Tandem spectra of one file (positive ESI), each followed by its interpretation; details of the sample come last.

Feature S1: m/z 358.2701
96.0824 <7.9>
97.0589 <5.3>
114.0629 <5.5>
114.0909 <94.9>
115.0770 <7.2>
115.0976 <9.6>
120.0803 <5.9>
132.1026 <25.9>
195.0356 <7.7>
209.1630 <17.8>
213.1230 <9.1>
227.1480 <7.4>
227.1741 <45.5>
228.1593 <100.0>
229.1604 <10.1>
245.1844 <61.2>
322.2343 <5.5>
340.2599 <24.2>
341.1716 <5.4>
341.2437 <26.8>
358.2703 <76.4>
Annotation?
[M+H]+ of C18H35N3O4, probably 6-[6-(6-aminohexanoylamino)hexanoylamino]hexanoic acid, NCCCCCC(=O)NCCCCCC(=O)NCCCCCC(=O)O. Estimated probability 0.70. Observed at 184 s.
Fragment ions: 114.0909 C6H12NO+ (*C(=O)CCCCCN) | 120.0803 C8H10N+ | 209.1630 C12H21N2O+ loss of C6H15NO3 | 213.1230 C10H17N2O3+ loss of C8H19NO | 227.1741 C12H23N2O2+ (*C(=O)CCCCCNC(=O)CCCCCN) | 228.1593 C12H22NO3+ (*CCCCCC(=O)NCCCCCC(=O)O) | 245.1844 C12H25N2O3+ (*NCCCCCC(=O)NCCCCCC(=O)O) | 340.2599 C18H34N3O3+ loss of H2O | 341.2437 C18H33N2O4+ loss of NH3 | 358.2703 C18H36N3O4+ (precursor)
Ranked candidates for C18H35N3O4 [M+H]+: 6-[6-(6-aminohexanoylamino)hexanoylamino]hexanoic acid, NCCCCCC(=O)NCCCCCC(=O)NCCCCCC(=O)O: 70% | none of these: 30%

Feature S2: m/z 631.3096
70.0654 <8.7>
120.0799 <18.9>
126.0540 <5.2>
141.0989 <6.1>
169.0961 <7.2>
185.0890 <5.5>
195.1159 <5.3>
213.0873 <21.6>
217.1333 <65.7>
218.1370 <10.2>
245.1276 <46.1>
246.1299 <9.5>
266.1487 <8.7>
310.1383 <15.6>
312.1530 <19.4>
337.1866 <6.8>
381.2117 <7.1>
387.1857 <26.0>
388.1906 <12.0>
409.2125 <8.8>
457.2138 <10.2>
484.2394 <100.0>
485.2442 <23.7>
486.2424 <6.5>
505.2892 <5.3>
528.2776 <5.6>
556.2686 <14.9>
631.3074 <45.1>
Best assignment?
Likely formula C30H42N6O9 ([M+H]+, ion C30H43N6O9+). Likely class: Polypeptides. Estimated probability 0.90. Observed at 207 s.
Fragment ions: 70.0654 C4H8N+ | 120.0799 C8H10N+ | 126.0540 C6H8NO2+ | 169.0961 C8H13N2O2+ | 195.1159 C15H15+ | 217.1333 C13H17N2O+ | 245.1276 C14H17N2O2+ | 266.1487 C13H20N3O3+ | 310.1383 C14H20N3O5+ | 337.1866 C16H25N4O4+ | 387.1857 C16H27N4O7+ | 409.2125 C24H29N2O4+ | 457.2138 C19H31N5O8+• | 484.2394 C21H34N5O8+ loss of C9H9NO | 631.3074 C30H43N6O9+ (precursor)
Ranked candidates for C30H42N6O9 [M+H]+: CC(C)C(NC(=O)C(CC(=O)O)NC(=O)C1CCCN1C(=O)C1CCCN1C(=O)C(N)Cc1ccccc1)C(=O)NCC(=O)O (in silico): 23% | none of these: 77%

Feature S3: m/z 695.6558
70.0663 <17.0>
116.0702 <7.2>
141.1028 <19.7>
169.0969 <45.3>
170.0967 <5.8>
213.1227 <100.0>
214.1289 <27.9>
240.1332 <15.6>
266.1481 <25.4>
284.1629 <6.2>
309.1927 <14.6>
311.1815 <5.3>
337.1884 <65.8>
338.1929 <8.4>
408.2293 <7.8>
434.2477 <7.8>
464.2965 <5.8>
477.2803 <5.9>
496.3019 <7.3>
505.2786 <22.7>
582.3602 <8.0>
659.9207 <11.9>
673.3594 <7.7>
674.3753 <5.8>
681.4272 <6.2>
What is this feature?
Small ions: 170.0967 C12H12N+, 116.0702 C5H10NO2+. Formula: undetermined. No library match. Observed at 212 s.

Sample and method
Source given for the study: food metagenome
MS platform: maXis
This injection: extract: ethanol; material: food and beverage; method: C18 RP-UHPLC, Bruker maXis Impact Q-TOF, positive mode LC-MS/MS
Data set: Global Foodomics dataset 3500
